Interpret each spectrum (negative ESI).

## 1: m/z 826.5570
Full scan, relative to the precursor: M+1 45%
277.2208 (82), 278.2110 (10, C17H28NO2-), 279.2309 (74, C18H31O2-), 280.2348 (15), 281.2497 (60, C18H33O2-), 282.2589 (11), 766.4992 (100, C42H73NO9P- (C3H8O lost)), 767.5463 (48), 768.5409 (9), 778.1786 (18)
Assignment: Ion C45H81NO10P-, likely [M+HCOO]- of C44H80NO8P; structure open. Likely class: Glycerophospholipids. Estimated probability 0.76. Eluted at 247 s. Collision energy 20.

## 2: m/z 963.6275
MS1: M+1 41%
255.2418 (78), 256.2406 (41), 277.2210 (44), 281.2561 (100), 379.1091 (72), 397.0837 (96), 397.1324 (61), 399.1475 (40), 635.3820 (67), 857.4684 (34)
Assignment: No confident match or formula. Eluted at 259 s. Collision energy 20.

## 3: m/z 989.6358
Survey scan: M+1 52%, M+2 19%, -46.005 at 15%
253.0980 (16, C13H18O3P-), 281.2446 (100), 397.1349 (55), 397.1548 (22), 397.2755 (17), 679.3721 (21, C29H60O15P-), 679.4128 (32), 943.6273 (45, C51H92O13P- (CH2O2 lost)), 944.6315 (22), 945.6281 (14)
Assignment: Best ion formula, uncertain: C52H94O15P-. Estimated probability 0.59. Eluted at 262 s. Collision energy 20.

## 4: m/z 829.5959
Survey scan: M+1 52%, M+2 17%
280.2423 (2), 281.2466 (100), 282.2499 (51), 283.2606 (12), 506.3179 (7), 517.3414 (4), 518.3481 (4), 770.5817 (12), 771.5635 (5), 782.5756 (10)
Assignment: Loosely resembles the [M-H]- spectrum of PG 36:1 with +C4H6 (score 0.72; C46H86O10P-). Eluted at 284 s. Collision energy 20.

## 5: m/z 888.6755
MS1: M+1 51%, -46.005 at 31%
122.0807 (7, C4H12NO3-), 150.0450 (11), 179.0553 (4), 291.0884 (11, C15H15O6-), 371.9251 (10), 489.3219 (13), 842.6689 (100, C48H92NO10- (CH2O2 lost)), 842.7452 (5), 843.6747 (82), 844.6586 (33, C47H90NO11- (C2H4O lost))
Assignment: Best ion formula, uncertain: C49H94NO12-. Estimated probability 0.81. Eluted at 314 s. Collision energy 20.

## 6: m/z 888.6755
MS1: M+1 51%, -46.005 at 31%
201.0950 (30), 203.1886 (18), 438.3956 (58, C27H52NO3-), 439.3865 (37), 440.3929 (29, C30H50NO-), 680.6278 (22), 713.5254 (22, C40H73O10-), 842.6791 (100, C48H92NO10- (CH2O2 lost)), 843.6546 (52, C48H91O11- (CH3NO lost)), 844.6442 (22, C47H90NO11- (C2H4O lost))
Assignment: Best ion formula, uncertain: C49H94NO12-. Estimated probability 0.81. Eluted at 314 s. Collision energy 20.

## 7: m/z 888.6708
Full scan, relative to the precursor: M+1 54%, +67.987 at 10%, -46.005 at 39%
212.0519 (14), 322.8349 (22), 438.3783 (15, C30H48NO-), 565.1663 (37), 842.6486 (100), 843.6713 (47)
Assignment: Best ion formula, uncertain: C49H95NO10P-. Estimated probability 0.61. Eluted at 315 s. Collision energy 20.

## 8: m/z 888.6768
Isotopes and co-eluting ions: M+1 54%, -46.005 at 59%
101.0295 (6), 127.9487 (13), 438.3987 (25, C27H52NO3-), 631.7008 (11), 681.6190 (13, C46H81O3-), 842.3983 (21), 842.6734 (100, C48H92NO10- (CH2O2 lost)), 843.6812 (40), 844.6669 (30), 844.7227 (11)
Assignment: Best ion formula, uncertain: C49H94NO12-. Estimated probability 0.76. Eluted at 315 s. Collision energy 20.

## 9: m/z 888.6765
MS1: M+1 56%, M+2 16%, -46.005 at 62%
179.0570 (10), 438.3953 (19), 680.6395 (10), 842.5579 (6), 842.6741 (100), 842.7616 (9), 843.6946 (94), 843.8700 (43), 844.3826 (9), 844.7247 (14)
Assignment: Best ion formula, uncertain: C49H94NO12-. Some main peaks are unassigned, so the spectrum may be mixed. Eluted at 316 s. Collision energy 20.

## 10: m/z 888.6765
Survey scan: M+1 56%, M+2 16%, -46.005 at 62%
167.0679 (10), 255.2402 (10), 282.0583 (12), 591.8333 (15), 743.7850 (9), 827.6087 (10), 842.6420 (100, C47H88NO11- (C2H6O lost)), 843.6257 (18, C47H87O12- (C2H7N lost)), 843.7167 (21), 857.7947 (11)
Assignment: Ion formula C49H94NO12-; adduct and structure open. A better scan would help confirm this. Estimated probability 0.97. Eluted at 316 s. Collision energy 20.

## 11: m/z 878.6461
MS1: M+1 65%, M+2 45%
101.0201 (7), 179.0591 (7), 438.3937 (66, C27H52NO3-), 439.3955 (10), 680.6155 (7), 681.6213 (8, C46H81O3-), 842.6778 (100, C48H92NO10- (HCl lost)), 843.6741 (59), 843.7378 (8), 878.6495 (87, precursor)
Assignment: Tentatively the lipid HexCer 42:1;O4 (C48H93NO10, [M+Cl]-). Estimated probability 0.60. Eluted at 316 s. Collision energy 20.

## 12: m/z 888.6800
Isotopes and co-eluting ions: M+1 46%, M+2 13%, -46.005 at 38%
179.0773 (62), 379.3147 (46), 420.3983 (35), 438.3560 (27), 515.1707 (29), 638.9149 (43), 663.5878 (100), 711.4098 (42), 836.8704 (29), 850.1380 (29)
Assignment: Best ion formula, uncertain: C49H94NO12-. A better scan would help confirm this. Eluted at 317 s. Collision energy 20.

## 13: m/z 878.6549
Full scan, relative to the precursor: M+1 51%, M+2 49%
101.0237 (7, C4H5O3-), 113.0185 (7), 149.0450 (8, C5H9O5-), 438.3931 (38, C27H52NO3-), 439.3943 (15), 680.6224 (12, C42H82NO5-), 682.6420 (8), 842.6752 (100, C48H92NO10- (HCl lost)), 843.6767 (40), 878.6552 (97, precursor)
Assignment: Tentatively the lipid HexCer 42:1;O4 (C48H93NO10, [M+Cl]-). Estimated probability 0.60. Eluted at 317 s. Collision energy 20.

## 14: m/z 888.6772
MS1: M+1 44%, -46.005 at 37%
119.0359 (10, C4H7O4-), 311.2963 (10, C20H39O2-), 337.3456 (100, C23H45O-), 337.3954 (8), 438.4034 (19), 652.2042 (8), 658.9100 (10), 753.8480 (8), 842.6721 (18, C48H92NO10- (CH2O2 lost)), 842.7258 (16)
Assignment: Best ion formula, uncertain: C49H94NO12-. Estimated probability 0.56. Eluted at 317 s. Collision energy 20.

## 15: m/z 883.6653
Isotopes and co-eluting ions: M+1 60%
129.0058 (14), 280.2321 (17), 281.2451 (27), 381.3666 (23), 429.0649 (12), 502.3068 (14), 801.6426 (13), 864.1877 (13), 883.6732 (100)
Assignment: Best ion formula, uncertain: C54H91O9-. A better scan would help confirm this. Eluted at 356 s. Collision energy 20.

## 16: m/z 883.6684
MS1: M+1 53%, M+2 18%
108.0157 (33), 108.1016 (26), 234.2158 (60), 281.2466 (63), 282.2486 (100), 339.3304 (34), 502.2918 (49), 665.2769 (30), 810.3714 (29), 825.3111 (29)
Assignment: Best ion formula, uncertain: C54H91O9-. A better scan would help confirm this. Some main peaks are unassigned, so the spectrum may be mixed. Eluted at 357 s. Collision energy 20.

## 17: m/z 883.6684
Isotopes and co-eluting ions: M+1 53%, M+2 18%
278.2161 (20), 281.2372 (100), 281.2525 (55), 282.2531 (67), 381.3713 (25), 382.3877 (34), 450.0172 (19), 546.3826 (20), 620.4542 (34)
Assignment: Best ion formula, uncertain: C54H91O9-. A better scan would help confirm this. Some main peaks are unassigned, so the spectrum may be mixed. Eluted at 357 s. Collision energy 20.

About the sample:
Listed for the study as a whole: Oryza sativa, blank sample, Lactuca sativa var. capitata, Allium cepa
Acquired on: Waters Xevo G2 Q-Tof
This injection: organism: Cucurbita maxima; tissue: fruit storage parenchyma(fruit flesh)
Data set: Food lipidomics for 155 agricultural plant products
